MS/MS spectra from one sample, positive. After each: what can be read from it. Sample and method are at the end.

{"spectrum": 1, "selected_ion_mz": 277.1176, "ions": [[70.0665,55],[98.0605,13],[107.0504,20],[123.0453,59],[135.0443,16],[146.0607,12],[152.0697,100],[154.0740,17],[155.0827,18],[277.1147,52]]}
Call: Low-mass fragments fit 123.0453 C7H7O2+, 107.0504 C7H7O+. Eluted at 2.5 min.

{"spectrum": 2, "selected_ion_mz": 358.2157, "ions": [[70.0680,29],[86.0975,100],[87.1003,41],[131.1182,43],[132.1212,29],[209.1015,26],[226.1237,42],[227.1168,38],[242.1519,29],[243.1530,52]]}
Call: Likely formula C16H28N4O5 ([M+H]+, ion C16H29N4O5+). What was isolated is the M+1 isotope of that ion. Eluted at 2.5 min.

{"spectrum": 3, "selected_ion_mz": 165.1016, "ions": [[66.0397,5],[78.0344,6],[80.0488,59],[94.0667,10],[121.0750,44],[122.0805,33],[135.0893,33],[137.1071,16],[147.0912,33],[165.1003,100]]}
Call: Mass differences fit H2O to 147.0912, CO to 137.1071. Low-mass fragments fit 137.1071 C8H13N2+, 78.0344 C5H4N+. Eluted at 2.5 min.

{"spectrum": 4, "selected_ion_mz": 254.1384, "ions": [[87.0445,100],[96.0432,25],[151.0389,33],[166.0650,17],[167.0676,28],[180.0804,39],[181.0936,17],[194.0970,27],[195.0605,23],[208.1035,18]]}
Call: Tentative composition C13H20NO4+. Eluted at 2.5 min.

{"spectrum": 5, "selected_ion_mz": 338.1710, "ions": [[72.0824,76],[119.0486,19,"C8H7O+"],[123.0440,23,"C7H7O2+"],[136.0748,100,"C8H10NO+"],[157.0983,22,"C7H13N2O2+"],[165.0527,63],[182.0814,83,"C9H12NO3+"],[193.0971,44,"C10H13N2O2+"],[239.1022,68,"C11H15N2O4+"],[338.1693,18,"C16H24N3O5+ precursor"]]}
Call: [M+H]+ of C16H23N3O5; a weak lead is Val-Gly-Tyr, CC(C)C(N)C(=O)NCC(=O)NC(Cc1ccc(O)cc1)C(=O)O or something close to it. Eluted at 2.5 min.
Ranked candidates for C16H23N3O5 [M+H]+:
Val-Gly-Tyr, CC(C)C(N)C(=O)NCC(=O)NC(Cc1ccc(O)cc1)C(=O)O: 0.63
not listed: 0.37

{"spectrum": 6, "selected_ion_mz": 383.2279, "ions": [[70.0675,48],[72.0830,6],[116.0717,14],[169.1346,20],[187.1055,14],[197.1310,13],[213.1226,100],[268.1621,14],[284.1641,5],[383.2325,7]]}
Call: Low-mass fragments fit 169.1346 C9H17N2O+, 116.0717 C5H10NO2+. Eluted at 2.5 min.

{"spectrum": 7, "selected_ion_mz": 447.1969, "ions": [[73.0286,8,"C3H5O2+"],[97.0268,5],[115.0392,3],[123.0910,5,"C7H11N2+"],[135.0899,6],[165.1019,23,"C9H13N2O+"],[183.1117,100,"C9H15N2O2+"],[315.1578,13,"C14H23N2O6+"],[429.1920,6],[447.1932,17,"C19H31N2O10+ precursor"]]}
Call: Tentative composition C19H31N2O10+. Eluted at 2.5 min.

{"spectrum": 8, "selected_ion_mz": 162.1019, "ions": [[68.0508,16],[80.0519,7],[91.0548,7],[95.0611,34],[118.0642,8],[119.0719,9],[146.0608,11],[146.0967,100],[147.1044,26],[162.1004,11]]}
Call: The ion is C9H12N3+. Possibly formed in the source. Some main peaks are unassigned, so the spectrum may be mixed. Eluted at 2.5 min.

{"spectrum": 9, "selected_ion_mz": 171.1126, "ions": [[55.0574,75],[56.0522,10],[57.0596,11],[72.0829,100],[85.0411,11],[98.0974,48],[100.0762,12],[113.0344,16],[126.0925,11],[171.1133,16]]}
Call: The ion is C8H15N2O2+. A better scan would help confirm this. Some main peaks are unassigned, so the spectrum may be mixed. Eluted at 2.6 min.

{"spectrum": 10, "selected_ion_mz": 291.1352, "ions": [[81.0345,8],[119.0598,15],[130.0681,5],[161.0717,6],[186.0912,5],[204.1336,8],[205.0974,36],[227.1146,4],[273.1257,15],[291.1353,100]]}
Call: Formula candidates: C12H23N2O4S+ (score 0.31, explains 82%). Mass differences fit H2O to 273.1257. Low-mass fragments fit 81.0345 C5H5O+. Eluted at 2.6 min.

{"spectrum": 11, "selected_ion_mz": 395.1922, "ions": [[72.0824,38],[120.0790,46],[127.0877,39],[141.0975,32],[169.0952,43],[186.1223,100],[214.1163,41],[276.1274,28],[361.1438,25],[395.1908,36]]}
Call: Low-mass fragments fit 127.0877 C6H11N2O+. Eluted at 2.6 min.

{"spectrum": 12, "selected_ion_mz": 401.2398, "ions": [[70.0671,70],[72.0825,26],[86.0964,33,"C5H12N+"],[141.1012,58,"C7H13N2O+"],[157.1334,21,"C8H17N2O+"],[169.0980,100,"C8H13N2O2+"],[282.1718,22,"C15H24NO4+"],[365.1671,25],[383.1909,51],[401.2375,88,"C18H33N4O6+ precursor"]]}
Call: Tentative composition C18H33N4O6+. Eluted at 2.6 min.

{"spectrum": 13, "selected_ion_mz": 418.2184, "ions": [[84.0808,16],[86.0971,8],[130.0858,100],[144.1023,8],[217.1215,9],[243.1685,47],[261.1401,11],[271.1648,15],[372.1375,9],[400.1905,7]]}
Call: Low-mass fragments fit 86.0971 C5H12N+, 84.0808 C5H10N+. Commonly read as 84.0808 (lysine or pipecolate immonium), though other structures fit. Eluted at 2.6 min.

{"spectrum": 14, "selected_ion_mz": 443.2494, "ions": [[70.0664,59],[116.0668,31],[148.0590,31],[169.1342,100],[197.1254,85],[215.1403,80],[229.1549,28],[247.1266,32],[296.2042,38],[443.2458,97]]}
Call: Low-mass fragments fit 70.0664 C4H8N+. Commonly read as 70.0664 (proline immonium), though other structures fit. Eluted at 2.6 min.

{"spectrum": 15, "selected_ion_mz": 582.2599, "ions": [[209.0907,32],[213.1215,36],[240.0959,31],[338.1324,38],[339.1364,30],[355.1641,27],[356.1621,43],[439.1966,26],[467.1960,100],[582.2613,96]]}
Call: Likely formula C25H36N6O10 ([M+H]+, ion C25H37N6O10+). What was isolated is the M+1 isotope of that ion. Eluted at 2.6 min.

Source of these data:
Source given for the study: vinegar
Mass spectrometer: Agilent 5977B,  TripleTOF5600
Sample metadata: material: commercial vinegar
Title: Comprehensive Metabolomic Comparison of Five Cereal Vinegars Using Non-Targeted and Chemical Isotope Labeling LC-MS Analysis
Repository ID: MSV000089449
